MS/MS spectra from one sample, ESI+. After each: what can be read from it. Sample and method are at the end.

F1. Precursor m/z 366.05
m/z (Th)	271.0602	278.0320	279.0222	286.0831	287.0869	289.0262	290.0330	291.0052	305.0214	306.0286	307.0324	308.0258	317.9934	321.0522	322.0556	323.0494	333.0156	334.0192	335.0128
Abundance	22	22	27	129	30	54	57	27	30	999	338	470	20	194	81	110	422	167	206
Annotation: Unknown. RT 234 s.

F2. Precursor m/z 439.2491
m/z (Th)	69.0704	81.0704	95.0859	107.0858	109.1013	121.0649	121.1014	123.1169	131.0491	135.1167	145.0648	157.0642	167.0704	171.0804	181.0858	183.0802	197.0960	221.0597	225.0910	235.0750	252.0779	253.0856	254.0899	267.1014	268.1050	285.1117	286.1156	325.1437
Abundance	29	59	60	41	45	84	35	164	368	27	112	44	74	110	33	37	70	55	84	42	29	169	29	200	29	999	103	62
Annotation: By mass alone: 121.0649 C8H9O+, 95.0859 C7H11+, 81.0704 C6H9+. RT 228 s.

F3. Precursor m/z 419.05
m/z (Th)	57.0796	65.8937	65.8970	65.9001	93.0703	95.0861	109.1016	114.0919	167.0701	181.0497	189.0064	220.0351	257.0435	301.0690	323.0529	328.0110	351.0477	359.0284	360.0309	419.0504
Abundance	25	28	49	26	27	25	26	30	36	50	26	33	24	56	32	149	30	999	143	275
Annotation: Likely siloxane background ion. Confidence 0.95. RT 228 s.

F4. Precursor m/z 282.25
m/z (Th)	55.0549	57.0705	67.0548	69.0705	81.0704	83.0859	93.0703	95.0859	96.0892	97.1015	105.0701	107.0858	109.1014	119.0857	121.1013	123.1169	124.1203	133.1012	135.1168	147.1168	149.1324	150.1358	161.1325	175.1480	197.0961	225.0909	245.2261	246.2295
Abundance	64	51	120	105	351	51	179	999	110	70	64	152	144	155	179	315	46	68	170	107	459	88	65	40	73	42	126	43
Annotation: Best ion formula, uncertain: C18H33O2+. What was isolated is the M+1 isotope of that ion. Confidence 0.54. RT 230 s.

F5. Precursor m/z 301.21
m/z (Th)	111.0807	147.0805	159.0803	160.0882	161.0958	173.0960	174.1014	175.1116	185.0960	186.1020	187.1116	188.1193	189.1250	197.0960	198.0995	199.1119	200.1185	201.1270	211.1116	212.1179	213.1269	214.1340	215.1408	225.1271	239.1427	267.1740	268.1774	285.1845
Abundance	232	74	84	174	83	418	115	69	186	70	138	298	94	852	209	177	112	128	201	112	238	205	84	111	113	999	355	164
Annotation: No confident match or formula. RT 235 s.

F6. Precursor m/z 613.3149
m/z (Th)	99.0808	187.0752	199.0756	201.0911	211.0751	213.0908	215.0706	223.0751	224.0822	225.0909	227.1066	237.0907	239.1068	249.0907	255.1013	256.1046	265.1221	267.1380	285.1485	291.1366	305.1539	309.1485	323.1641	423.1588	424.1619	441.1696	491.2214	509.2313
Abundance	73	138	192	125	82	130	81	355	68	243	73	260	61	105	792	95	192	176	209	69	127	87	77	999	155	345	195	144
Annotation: By mass alone: 99.0808 C6H11O+. RT 232 s.

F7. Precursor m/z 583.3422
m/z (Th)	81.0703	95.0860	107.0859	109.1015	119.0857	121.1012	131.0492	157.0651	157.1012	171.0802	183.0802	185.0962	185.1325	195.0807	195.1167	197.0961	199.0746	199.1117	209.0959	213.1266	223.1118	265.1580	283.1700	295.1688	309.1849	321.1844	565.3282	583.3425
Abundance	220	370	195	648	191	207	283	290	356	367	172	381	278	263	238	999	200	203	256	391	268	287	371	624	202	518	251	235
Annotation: By mass alone: 171.0802 C12H11O+, 157.1012 C12H13+, 119.0857 C9H11+, 109.1015 C8H13+, 107.0859 C8H11+, 95.0860 C7H11+, 81.0703 C6H9+. RT 232 s.

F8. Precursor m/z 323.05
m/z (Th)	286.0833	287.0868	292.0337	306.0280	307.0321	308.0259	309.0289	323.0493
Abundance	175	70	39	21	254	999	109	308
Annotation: No annotation. RT 235 s.

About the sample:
Species: Euphorbiaceae
MS platform: Q-Exactive Plus
Preparation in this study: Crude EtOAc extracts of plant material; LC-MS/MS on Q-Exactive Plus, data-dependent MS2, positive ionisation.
Setting: New Caledonia
Material: plant crude extract
Extract: ethyl acetate
Method: Q-Exactive Plus, ddMS2, positive mode
Project: New Caledonian Euphorbiaceae part2
